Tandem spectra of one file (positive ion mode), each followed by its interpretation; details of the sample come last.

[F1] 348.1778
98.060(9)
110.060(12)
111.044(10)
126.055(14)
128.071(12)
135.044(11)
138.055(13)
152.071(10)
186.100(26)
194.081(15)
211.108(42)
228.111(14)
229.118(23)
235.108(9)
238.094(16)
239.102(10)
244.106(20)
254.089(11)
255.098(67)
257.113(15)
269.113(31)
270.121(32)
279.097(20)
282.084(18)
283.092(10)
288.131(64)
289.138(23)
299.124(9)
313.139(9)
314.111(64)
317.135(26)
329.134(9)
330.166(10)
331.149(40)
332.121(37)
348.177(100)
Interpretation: Likely formula C14H22N2O7 ([M+NH4]+, ion C14H26N3O7+). Retention time: 1.3 min.

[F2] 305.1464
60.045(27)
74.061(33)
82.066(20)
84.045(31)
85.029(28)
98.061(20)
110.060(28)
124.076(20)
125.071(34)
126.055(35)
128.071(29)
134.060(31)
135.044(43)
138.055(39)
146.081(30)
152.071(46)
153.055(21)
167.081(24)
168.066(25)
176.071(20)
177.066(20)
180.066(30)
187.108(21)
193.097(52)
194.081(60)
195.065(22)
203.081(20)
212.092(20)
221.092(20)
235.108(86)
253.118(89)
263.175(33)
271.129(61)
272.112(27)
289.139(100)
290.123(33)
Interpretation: Small ions: 146.081 C6H12NO3+, 85.029 C4H5O2+, 84.045 C4H6NO+, 74.061 C3H8NO+, 60.045 C2H6NO+. Commonly read as 84.045 (glutamate or glutamine fragment), though other structures fit. Retention time: 1.3 min.

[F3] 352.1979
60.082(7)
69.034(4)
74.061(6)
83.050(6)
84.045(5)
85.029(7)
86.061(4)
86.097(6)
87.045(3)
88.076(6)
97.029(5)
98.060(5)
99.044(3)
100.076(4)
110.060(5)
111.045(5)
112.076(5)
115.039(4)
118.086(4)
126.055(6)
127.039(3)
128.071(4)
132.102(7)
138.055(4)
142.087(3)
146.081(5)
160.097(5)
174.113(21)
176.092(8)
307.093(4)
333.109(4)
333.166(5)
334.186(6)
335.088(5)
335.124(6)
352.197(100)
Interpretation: The ion is C15H30NO8+. A better scan would help confirm this. Retention time: 1.4 min.

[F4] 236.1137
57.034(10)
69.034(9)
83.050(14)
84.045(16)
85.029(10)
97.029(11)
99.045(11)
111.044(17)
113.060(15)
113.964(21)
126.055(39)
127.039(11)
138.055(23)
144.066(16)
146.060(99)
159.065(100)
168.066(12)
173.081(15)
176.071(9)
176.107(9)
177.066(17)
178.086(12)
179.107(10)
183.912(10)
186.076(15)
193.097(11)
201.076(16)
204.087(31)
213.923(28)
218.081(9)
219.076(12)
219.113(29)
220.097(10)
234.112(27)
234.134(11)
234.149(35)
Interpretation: Ion formula probably C9H18NO6+. Retention time: 1.6 min.

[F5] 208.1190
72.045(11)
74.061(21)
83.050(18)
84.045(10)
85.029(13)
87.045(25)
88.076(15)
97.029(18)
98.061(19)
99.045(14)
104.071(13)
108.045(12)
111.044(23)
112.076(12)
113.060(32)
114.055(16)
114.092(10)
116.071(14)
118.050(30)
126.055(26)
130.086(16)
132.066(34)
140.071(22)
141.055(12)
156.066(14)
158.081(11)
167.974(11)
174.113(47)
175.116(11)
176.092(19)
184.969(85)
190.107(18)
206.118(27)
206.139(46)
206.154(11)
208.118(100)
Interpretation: Ion formula probably C8H18NO5+. Retention time: 1.3 min.
Chance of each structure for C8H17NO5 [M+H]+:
9% Miglitol, OCCN1CC(O)C(O)C(O)C1CO
7% 2-(2-aminoethyl)-6-(hydroxymethyl)oxane-3,4,5-triol, NCCC1OC(CO)C(O)C(O)C1O
84% other

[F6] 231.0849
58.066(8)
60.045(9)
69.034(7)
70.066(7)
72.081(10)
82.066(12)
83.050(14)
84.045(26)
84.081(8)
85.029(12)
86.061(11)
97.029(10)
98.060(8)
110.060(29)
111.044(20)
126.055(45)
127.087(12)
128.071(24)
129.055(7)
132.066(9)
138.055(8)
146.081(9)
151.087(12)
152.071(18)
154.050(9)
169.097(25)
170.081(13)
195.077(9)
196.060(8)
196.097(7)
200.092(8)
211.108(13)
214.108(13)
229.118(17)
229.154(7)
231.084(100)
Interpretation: Small ions: 111.044 C6H7O2+, 86.061 C4H8NO+, 85.029 C4H5O2+, 84.045 C4H6NO+, 82.066 C5H8N+. Commonly read as 84.045 (glutamate or glutamine fragment), though other structures fit. Retention time: 1.3 min.

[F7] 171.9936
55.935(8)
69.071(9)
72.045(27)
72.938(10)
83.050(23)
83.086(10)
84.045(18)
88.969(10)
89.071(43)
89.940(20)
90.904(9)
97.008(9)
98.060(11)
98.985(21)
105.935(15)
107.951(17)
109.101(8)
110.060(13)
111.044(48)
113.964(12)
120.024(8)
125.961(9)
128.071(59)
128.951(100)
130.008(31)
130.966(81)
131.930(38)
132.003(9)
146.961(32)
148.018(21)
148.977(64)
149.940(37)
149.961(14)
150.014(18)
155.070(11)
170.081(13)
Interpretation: Reads as inorganic or metal-containing ion. A better scan would help confirm this. Retention time: 1.2 min.

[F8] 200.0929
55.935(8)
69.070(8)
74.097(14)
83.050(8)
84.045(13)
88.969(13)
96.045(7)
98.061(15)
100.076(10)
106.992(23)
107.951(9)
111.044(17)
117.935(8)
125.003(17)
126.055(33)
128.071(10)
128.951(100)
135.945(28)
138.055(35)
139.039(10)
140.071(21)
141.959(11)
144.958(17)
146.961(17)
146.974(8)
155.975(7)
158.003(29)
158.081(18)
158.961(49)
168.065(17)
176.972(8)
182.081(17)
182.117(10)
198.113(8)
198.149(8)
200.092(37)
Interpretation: The ion is C9H14NO4+. This ion alone may not settle the call. Retention time: 1.5 min.

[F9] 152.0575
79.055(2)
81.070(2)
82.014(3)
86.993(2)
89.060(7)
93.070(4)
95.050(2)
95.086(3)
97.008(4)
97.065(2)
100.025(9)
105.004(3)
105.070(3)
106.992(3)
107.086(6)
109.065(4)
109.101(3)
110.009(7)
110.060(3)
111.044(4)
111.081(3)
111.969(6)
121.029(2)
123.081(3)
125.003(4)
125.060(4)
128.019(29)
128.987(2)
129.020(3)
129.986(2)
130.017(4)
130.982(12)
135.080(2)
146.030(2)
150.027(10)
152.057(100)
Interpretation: Ion formula probably C5H6N5O+. Retention time: 1.2 min.

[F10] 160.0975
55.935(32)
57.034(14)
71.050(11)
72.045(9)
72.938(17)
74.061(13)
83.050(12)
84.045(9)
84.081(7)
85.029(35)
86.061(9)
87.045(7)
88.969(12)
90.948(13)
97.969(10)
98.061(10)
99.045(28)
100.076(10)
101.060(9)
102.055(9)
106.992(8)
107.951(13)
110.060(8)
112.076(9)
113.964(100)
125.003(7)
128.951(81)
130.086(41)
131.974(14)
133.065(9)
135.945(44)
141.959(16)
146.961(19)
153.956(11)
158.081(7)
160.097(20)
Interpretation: Ion formula probably C7H14NO3+. A better scan would help confirm this. Some main peaks are unassigned, so the spectrum may be mixed. Retention time: 1.4 min.

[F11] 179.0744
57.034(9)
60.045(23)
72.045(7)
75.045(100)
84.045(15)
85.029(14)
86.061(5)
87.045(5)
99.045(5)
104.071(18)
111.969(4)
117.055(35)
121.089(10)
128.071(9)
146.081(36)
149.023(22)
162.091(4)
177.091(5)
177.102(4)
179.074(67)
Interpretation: Ion formula probably C7H15O3S+. This ion alone may not settle the call. Retention time: 1.3 min.

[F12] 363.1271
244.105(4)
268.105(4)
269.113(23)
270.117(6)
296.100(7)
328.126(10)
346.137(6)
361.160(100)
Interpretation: The ion is C13H24NaO10+. This ion alone may not settle the call. Some main peaks are unassigned, so the spectrum may be mixed. Retention time: 1.6 min.

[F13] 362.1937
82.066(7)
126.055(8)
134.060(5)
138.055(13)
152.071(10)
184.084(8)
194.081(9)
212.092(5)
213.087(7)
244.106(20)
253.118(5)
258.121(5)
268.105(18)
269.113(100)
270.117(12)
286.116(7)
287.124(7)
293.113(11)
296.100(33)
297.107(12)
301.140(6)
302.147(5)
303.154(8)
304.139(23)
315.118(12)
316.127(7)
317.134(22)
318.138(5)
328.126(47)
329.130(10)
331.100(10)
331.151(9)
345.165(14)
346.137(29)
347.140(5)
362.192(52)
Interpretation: Probably not a sample metabolite as such: calcium adduct ion, CaC15H34N2O3S+. Retention time: 1.5 min.

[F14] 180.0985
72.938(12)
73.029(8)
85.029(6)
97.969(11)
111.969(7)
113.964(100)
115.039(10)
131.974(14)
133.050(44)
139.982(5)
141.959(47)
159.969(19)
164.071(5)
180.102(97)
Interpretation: Small ions: 85.029 C4H5O2+, 73.029 C3H5O2+. Retention time: 1.4 min.

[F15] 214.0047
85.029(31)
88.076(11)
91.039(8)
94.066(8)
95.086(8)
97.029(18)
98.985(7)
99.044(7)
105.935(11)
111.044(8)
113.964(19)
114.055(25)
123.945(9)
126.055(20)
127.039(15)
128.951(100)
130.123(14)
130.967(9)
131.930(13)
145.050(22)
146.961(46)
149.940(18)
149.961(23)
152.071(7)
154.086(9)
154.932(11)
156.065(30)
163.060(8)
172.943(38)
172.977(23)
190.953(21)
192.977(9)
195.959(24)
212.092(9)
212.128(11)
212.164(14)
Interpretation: Reads as inorganic or metal-containing ion. A better scan would help confirm this. Retention time: 1.2 min.

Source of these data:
Listed for the study as a whole: Synechococcus, environmental samples
Acquired on: Q Exactive HF-X
Preparation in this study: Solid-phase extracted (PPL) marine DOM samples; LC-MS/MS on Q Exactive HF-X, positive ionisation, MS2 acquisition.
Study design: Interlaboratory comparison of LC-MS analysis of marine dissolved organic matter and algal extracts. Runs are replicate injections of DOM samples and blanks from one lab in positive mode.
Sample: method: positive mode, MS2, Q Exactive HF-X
Dataset: DOM Interlab-LCMS 2021 - lab 18
